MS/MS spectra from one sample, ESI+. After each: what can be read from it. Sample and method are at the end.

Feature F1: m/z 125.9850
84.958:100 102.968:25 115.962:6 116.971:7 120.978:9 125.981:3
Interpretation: Probably not a sample metabolite as such: calcium adduct ion, CaC3H4NO2+. RT = 14.7 min

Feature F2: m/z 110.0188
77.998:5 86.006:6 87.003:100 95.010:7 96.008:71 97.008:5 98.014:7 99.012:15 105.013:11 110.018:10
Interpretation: Probably not a sample metabolite as such: magnesium adduct ion, MgC2H7O2Na+. RT = 14.8 min

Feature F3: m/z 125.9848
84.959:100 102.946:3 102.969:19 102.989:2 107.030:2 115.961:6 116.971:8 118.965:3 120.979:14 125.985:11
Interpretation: Probably not a sample metabolite as such: calcium adduct ion, CaC3H4NO2+. RT = 14.8 min

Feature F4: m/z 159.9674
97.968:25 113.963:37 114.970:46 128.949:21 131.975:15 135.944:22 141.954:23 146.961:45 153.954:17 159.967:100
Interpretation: Likely inorganic or metal-containing ion. RT = 14.7 min

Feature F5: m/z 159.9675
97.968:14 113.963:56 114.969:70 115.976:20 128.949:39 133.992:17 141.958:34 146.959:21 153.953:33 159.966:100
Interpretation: Likely inorganic or metal-containing ion. RT = 14.8 min

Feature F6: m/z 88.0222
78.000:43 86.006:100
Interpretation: Ion formula C3H6NS+; adduct and structure open. A better scan would help confirm this. RT = 14.9 min

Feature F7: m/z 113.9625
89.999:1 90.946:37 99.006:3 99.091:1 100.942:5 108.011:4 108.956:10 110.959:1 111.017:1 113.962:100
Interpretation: Likely inorganic or metal-containing ion. RT = 14.7 min

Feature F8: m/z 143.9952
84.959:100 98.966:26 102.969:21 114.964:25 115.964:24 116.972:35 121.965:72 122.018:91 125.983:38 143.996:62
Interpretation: Likely inorganic or metal-containing ion. RT = 14.8 min

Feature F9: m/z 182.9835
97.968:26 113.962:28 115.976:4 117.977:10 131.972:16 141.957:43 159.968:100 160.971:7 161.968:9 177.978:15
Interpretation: Likely inorganic or metal-containing ion. RT = 14.7 min

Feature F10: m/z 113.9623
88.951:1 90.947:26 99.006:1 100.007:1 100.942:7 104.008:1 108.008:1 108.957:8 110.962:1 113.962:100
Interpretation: Likely inorganic or metal-containing ion. A better scan would help confirm this. RT = 14.8 min

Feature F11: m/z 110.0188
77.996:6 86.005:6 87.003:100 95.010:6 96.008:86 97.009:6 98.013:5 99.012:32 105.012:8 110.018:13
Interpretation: Probably not a sample metabolite as such: magnesium adduct ion, MgC2H7O2Na+. RT = 14.8 min

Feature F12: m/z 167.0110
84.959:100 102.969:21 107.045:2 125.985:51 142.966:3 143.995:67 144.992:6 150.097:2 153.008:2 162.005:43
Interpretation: Likely inorganic or metal-containing ion. RT = 14.8 min

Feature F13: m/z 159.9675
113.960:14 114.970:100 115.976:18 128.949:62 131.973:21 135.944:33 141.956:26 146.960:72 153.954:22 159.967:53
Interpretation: Likely inorganic or metal-containing ion. RT = 14.8 min

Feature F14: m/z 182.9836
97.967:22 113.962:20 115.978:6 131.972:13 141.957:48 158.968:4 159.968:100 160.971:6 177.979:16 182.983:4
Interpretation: Likely inorganic or metal-containing ion. RT = 14.8 min

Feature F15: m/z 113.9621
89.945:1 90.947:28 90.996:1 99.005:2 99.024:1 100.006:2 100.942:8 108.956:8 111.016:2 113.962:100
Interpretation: Likely inorganic or metal-containing ion. RT = 14.8 min

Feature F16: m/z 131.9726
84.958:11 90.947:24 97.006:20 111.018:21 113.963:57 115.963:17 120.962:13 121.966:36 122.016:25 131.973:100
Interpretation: Probably not a sample metabolite as such: iron adduct ion, FeC2H6NO2+. A better scan would help confirm this. RT = 14.7 min

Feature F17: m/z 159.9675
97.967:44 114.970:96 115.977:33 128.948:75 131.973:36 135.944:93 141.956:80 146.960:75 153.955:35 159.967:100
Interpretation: Likely inorganic or metal-containing ion. RT = 14.9 min

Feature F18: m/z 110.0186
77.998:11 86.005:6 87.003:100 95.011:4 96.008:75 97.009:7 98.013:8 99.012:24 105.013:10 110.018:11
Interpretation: Probably not a sample metabolite as such: magnesium adduct ion, MgC2H7O2Na+. RT = 14.8 min

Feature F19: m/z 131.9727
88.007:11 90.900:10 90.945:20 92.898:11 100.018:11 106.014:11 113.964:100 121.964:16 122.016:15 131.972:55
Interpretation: Likely inorganic or metal-containing ion. RT = 14.8 min

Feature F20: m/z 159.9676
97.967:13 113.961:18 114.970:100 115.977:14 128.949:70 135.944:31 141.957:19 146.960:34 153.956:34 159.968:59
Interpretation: Likely inorganic or metal-containing ion. RT = 14.9 min

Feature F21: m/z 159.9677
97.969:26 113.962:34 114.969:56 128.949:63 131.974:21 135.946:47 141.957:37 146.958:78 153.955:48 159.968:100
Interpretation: Likely inorganic or metal-containing ion. RT = 14.8 min

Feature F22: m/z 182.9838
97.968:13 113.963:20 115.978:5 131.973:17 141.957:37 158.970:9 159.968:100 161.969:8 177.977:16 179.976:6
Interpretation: Likely inorganic or metal-containing ion. RT = 14.7 min

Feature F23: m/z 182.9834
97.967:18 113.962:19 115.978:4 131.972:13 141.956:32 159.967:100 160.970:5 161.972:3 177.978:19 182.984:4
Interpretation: Likely inorganic or metal-containing ion. RT = 14.9 min

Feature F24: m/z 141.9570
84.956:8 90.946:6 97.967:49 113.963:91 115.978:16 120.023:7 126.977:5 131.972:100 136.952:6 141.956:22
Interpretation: Likely inorganic or metal-containing ion. RT = 14.9 min

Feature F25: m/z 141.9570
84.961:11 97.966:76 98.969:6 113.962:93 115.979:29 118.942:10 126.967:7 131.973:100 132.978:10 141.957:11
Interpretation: Likely inorganic or metal-containing ion. RT = 14.9 min

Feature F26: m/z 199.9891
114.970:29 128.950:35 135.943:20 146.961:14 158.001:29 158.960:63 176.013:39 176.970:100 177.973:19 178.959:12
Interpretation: Likely inorganic or metal-containing ion. RT = 14.9 min

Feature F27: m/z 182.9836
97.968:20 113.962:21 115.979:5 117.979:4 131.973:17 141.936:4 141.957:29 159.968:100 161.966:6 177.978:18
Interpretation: Likely inorganic or metal-containing ion. RT = 14.8 min

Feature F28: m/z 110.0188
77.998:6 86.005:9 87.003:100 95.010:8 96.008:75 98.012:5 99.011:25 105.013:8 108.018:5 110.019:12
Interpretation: Probably not a sample metabolite as such: magnesium adduct ion, MgC2H7O2Na+. RT = 14.8 min

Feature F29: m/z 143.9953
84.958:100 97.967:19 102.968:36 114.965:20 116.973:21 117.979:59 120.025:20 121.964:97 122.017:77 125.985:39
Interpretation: Likely inorganic or metal-containing ion. RT = 14.8 min

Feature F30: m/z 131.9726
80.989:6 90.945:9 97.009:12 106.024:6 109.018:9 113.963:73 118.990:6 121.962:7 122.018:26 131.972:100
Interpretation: Probably not a sample metabolite as such: iron adduct ion, FeC2H6NO2+. RT = 14.8 min

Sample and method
Species: Citrus sinensis
Instrument: maXis 4G
Preparation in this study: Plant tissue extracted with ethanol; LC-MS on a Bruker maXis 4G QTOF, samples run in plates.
Sample: strain: Valencia; hlb disease rating: 5; material: Roots; genotype: rootstock: Swingle
Study: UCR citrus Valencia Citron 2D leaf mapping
